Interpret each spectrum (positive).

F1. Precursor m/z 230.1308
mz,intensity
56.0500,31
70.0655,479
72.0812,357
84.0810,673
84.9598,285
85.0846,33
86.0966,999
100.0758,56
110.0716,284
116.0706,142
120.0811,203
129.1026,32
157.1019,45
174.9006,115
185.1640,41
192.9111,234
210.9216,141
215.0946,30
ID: Small ions: 120.0811 C8H10N+, 110.0716 C5H8N3+, 100.0758 C5H10NO+, 86.0966 C5H12N+, 84.0810 C5H10N+, 72.0812 C4H10N+, 70.0655 C4H8N+. Commonly read as 120.0811 (phenylalanine immonium), 110.0716 (histidine immonium), 86.0966 (leucine or isoleucine immonium), though other structures fit. tR 47 s.

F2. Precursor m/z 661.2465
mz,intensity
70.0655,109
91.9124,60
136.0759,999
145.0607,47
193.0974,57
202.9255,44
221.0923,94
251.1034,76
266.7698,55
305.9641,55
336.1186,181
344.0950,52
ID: Small ions: 136.0759 C8H10NO+, 70.0655 C4H8N+. Commonly read as 136.0759 (tyrosine immonium), though other structures fit. tR 65 s.

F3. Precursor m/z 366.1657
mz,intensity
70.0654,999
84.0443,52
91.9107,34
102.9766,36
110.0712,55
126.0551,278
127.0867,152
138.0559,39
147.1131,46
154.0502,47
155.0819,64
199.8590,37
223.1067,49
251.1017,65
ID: Ion C17H24N3O6+, likely [M+H]+ of C17H23N3O6; structure open. (p = 0.85). tR 81 s.
Annotated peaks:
  155.0819 = C7H11N2O2+
  154.0502 = C7H8NO3+
  147.1131 = C6H15N2O2+
  127.0867 = C6H11N2O+
  126.0551 = C6H8NO2+
  110.0712 = C5H8N3+
  84.0443 = C4H6NO+
  70.0654 = C4H8N+

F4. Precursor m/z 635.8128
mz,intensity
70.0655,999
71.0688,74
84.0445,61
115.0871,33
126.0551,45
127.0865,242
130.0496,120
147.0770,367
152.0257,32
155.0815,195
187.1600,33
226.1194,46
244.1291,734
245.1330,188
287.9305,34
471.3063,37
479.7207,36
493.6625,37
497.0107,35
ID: Small ions: 155.0815 C7H11N2O2+, 147.0770 C5H11N2O3+, 130.0496 C5H8NO3+, 127.0865 C6H11N2O+, 84.0445 C4H6NO+, 70.0655 C4H8N+. Commonly read as 70.0655 (proline immonium), though other structures fit. tR 106 s.

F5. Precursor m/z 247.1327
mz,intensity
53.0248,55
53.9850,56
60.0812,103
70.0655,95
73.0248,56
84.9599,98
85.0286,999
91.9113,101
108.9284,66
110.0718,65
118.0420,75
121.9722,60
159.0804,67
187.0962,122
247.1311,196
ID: Tentative composition C15H19O3+. (p = 0.82). tR 110 s.
Annotated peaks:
  247.1311 = C15H19O3+ precursor
  159.0804 = C11H11O+ (C4H8O2 lost)
  85.0286 = C4H5O2+

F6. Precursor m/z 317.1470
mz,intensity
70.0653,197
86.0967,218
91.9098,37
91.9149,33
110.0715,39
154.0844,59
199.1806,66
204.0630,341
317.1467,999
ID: [M+Na]+ of C15H22N2O4; a weak lead is H-Leu-Tyr-OH, CC(C)CC(N)C(=O)NC(Cc1ccc(O)cc1)C(=O)O or something close to it. Likely class: Carboxylic acids and derivatives. (p = 0.65). tR 118 s.
Ranked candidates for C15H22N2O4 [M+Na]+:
  H-Leu-Tyr-OH, CC(C)CC(N)C(=O)NC(Cc1ccc(O)cc1)C(=O)O, p=16%
  Ile-Tyr, CCC(C)C(N)C(=O)NC(Cc1ccc(O)cc1)C(=O)O, p=16%
  H-Tyr-Leu-OH, CC(C)CC(NC(=O)C(N)Cc1ccc(O)cc1)C(=O)O, p=10%
  H-Tyr-Ile-OH, CCC(C)C(NC(=O)C(N)Cc1ccc(O)cc1)C(=O)O, p=5%
  something else, p=53%
Annotated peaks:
  317.1467 = C15H22N2NaO4+ precursor
  204.0630 = C9H11NNaO3+
  154.0844 = C6H13NNaO2+
  86.0967 = C5H12N+
  70.0653 = C4H8N+

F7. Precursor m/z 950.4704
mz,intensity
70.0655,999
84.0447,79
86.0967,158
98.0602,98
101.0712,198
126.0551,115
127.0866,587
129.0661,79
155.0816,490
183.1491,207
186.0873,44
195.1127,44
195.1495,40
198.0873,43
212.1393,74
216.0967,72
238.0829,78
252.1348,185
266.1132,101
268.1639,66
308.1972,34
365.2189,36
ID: Small ions: 155.0816 C7H11N2O2+, 129.0661 C5H9N2O2+, 127.0866 C6H11N2O+, 126.0551 C6H8NO2+, 101.0712 C4H9N2O+, 98.0602 C5H8NO+, 86.0967 C5H12N+, 84.0447 C4H6NO+, 70.0655 C4H8N+. Commonly read as 86.0967 (leucine or isoleucine immonium), 70.0655 (proline immonium), though other structures fit. tR 129 s.

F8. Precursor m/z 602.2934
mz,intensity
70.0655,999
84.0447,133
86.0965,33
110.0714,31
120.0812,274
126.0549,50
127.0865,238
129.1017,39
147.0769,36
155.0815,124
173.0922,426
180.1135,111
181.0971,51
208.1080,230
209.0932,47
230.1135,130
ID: Small ions: 173.0922 C7H13N2O3+, 155.0815 C7H11N2O2+, 127.0865 C6H11N2O+, 120.0812 C8H10N+, 84.0447 C4H6NO+, 70.0655 C4H8N+. Commonly read as 120.0812 (phenylalanine immonium), 70.0655 (proline immonium), though other structures fit. tR 146 s.

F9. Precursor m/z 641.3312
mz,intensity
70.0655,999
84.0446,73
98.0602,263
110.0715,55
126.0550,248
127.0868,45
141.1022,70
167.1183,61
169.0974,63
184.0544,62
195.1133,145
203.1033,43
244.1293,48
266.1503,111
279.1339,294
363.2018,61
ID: Small ions: 169.0974 C8H13N2O2+, 167.1183 C9H15N2O+, 141.1022 C7H13N2O+, 126.0550 C6H8NO2+, 110.0715 C5H8N3+, 98.0602 C5H8NO+, 84.0446 C4H6NO+, 70.0655 C4H8N+. Commonly read as 70.0655 (proline immonium), though other structures fit. tR 148 s.

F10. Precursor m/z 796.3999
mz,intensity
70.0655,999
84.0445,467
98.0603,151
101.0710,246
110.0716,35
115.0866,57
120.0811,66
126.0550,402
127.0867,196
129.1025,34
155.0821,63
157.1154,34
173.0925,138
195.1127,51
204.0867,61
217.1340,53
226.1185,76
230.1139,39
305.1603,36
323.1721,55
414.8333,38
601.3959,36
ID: Small ions: 173.0925 C7H13N2O3+, 155.0821 C7H11N2O2+, 127.0867 C6H11N2O+, 126.0550 C6H8NO2+, 120.0811 C8H10N+, 115.0866 C5H11N2O+, 101.0710 C4H9N2O+, 98.0603 C5H8NO+, 84.0445 C4H6NO+, 70.0655 C4H8N+. Commonly read as 84.0445 (glutamate or glutamine fragment), 70.0655 (proline immonium), though other structures fit. tR 164 s.

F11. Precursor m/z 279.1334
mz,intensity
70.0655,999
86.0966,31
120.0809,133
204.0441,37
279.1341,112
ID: Likely prolyltyrosine, O=C(O)C(Cc1ccc(O)cc1)NC(=O)C1CCCN1 or a close isomer (C14H18N2O4, [M+H]+). (p = 0.71). tR 169 s.
Ranked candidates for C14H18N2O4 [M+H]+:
  prolyltyrosine, O=C(O)C(Cc1ccc(O)cc1)NC(=O)C1CCCN1, p=71%
  something else, p=29%
Annotated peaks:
  279.1341 = C14H19N2O4+ precursor
  120.0809 = C8H10N+
  70.0655 = C4H8N+

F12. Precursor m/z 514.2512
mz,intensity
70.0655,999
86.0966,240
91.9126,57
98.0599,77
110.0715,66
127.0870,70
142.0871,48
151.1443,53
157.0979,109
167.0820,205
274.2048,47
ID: Ion formula C22H36N5O9+; adduct and structure open. This scan alone may not settle the call. (p = 0.92). tR 172 s.
Annotated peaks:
  167.0820 = C8H11N2O2+
  157.0979 = C7H13N2O2+
  142.0871 = C7H12NO2+
  127.0870 = C6H11N2O+
  110.0715 = C5H8N3+
  98.0599 = C5H8NO+
  86.0966 = C5H12N+
  70.0655 = C4H8N+

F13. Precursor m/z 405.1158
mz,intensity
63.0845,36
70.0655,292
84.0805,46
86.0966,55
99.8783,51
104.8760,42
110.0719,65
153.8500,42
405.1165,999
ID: Small ions: 86.0966 C5H12N+, 84.0805 C5H10N+, 70.0655 C4H8N+. Commonly read as 86.0966 (leucine or isoleucine immonium), 84.0805 (lysine or pipecolate immonium), 70.0655 (proline immonium), though other structures fit. tR 180 s.

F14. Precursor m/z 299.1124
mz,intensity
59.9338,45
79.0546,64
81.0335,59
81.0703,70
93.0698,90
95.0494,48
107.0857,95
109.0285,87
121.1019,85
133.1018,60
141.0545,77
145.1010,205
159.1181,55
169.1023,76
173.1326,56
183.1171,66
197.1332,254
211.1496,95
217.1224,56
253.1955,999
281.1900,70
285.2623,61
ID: Tentative composition C14H19O7+. This ion alone may not settle the call. tR 254 s.

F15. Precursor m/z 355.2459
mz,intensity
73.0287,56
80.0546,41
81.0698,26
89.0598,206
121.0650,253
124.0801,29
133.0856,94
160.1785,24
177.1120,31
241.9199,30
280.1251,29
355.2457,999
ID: Ion C18H36NaO5+, likely [M+Na]+ of C18H36O5; structure open. This ion alone may not settle the call. (p = 0.87). tR 262 s.
Annotated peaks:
  355.2457 = C18H36NaO5+ precursor
  121.0650 = C8H9O+
  81.0698 = C6H9+
  73.0287 = C3H5O2+

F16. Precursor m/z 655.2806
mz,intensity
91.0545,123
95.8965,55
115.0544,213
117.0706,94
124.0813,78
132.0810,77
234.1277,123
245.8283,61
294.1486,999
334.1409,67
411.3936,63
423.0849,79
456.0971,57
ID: Small ions: 132.0810 C9H10N+, 117.0706 C9H9+, 115.0544 C9H7+, 91.0545 C7H7+. tR 401 s.

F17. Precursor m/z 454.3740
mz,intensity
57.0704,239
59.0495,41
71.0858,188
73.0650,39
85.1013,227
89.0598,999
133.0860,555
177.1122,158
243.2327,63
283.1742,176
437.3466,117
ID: [M+NH4]+ of C23H48O7; a weak lead is CCCCCCCCCCCOCCOCCOCCOCCOCCOCCO or something close to it. (p = 0.67). tR 405 s.
Ranked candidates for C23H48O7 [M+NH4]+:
  CCCCCCCCCCCOCCOCCOCCOCCOCCOCCO, p=67%
  something else, p=33%
Annotated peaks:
  437.3466 = C23H49O7+ (NH3 lost)
  283.1742 = C12H27O7+
  243.2327 = C15H31O2+
  177.1122 = C8H17O4+
  133.0860 = C6H13O3+
  89.0598 = C4H9O2+
  85.1013 = C6H13+
  71.0858 = C5H11+
  59.0495 = C3H7O+
  57.0704 = C4H9+

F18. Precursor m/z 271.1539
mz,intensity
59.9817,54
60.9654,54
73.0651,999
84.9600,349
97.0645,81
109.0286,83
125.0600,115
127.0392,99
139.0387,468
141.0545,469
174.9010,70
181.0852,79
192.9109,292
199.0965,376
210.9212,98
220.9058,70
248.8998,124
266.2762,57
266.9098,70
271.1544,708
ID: Tentative composition C14H23O5+. The call may need more than this one scan. (p = 0.70). tR 406 s.
Annotated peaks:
  271.1544 = C14H23O5+ precursor
  199.0965 = C10H15O4+ (C4H8O lost)
  181.0852 = C10H13O3+ (C4H10O2 lost)
  141.0545 = C7H9O3+
  139.0387 = C7H7O3+
  127.0392 = C6H7O3+
  125.0600 = C7H9O2+
  109.0286 = C6H5O2+
  97.0645 = C6H9O+
  73.0651 = C4H9O+

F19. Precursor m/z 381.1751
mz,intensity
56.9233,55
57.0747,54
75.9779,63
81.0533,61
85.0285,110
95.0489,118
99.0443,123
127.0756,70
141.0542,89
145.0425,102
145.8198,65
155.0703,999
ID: Ion C16H29O10+, likely [M+H]+ of C16H28O10; structure open. (p = 0.85). tR 408 s.
Annotated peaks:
  155.0703 = C8H11O3+
  141.0542 = C7H9O3+
  127.0756 = C7H11O2+
  99.0443 = C5H7O2+
  95.0489 = C6H7O+
  85.0285 = C4H5O2+

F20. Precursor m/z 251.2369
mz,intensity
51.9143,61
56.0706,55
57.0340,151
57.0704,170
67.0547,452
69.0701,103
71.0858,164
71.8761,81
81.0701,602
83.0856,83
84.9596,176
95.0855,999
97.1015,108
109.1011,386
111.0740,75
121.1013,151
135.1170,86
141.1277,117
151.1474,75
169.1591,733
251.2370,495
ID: Ion C17H31O+, likely [M+H]+ of C17H30O; structure open. (p = 0.84). tR 411 s.
Ranked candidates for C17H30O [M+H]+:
  CCCCCCCCC(=O)C=CC1CCCCC1 (in silico), p=11%
  something else, p=89%
Annotated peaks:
  251.2370 = C17H31O+ precursor
  169.1591 = C11H21O+ (C6H10 lost)
  151.1474 = C11H19+
  141.1277 = C9H17O+
  135.1170 = C10H15+
  121.1013 = C9H13+
  109.1011 = C8H13+
  97.1015 = C7H13+
  95.0855 = C7H11+
  83.0856 = C6H11+
  81.0701 = C6H9+
  71.0858 = C5H11+
  69.0701 = C5H9+
  67.0547 = C5H7+
  57.0704 = C4H9+
  57.0340 = C3H5O+

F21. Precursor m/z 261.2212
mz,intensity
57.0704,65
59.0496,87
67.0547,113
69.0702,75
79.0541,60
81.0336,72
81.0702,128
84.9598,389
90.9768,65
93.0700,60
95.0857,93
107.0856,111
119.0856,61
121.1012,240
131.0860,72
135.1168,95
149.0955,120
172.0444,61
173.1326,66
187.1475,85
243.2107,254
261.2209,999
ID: Ion formula C18H29O+; adduct and structure open. Likely class: Fatty Acyls. (p = 1.00). tR 413 s.
Annotated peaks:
  261.2209 = C18H29O+ precursor
  243.2107 = C18H27+ (H2O lost)
  187.1475 = C14H19+ (C4H10O lost)
  173.1326 = C13H17+ (C5H12O lost)
  149.0955 = C10H13O+
  135.1168 = C10H15+
  131.0860 = C10H11+
  121.1012 = C9H13+
  119.0856 = C9H11+
  107.0856 = C8H11+
  95.0857 = C7H11+
  93.0700 = C7H9+
  81.0702 = C6H9+
  81.0336 = C5H5O+
  79.0541 = C6H7+
  69.0702 = C5H9+
  67.0547 = C5H7+
  59.0496 = C3H7O+
  57.0704 = C4H9+

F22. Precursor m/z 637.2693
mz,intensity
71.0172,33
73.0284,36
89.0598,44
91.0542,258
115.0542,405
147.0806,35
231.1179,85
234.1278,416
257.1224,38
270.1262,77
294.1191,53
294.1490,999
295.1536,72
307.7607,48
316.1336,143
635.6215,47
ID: Small ions: 115.0542 C9H7+, 91.0542 C7H7+. Commonly read as 91.0542 (benzyl or tropylium), though other structures fit. tR 419 s.

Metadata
Source: Homo sapiens
Acquired on: Q Exactive
Run details: time: 19:00 h; extract: 80% methanol; material: saliva
Project: SEED - Saliva Dataset
Tags: saliva, human, SEED
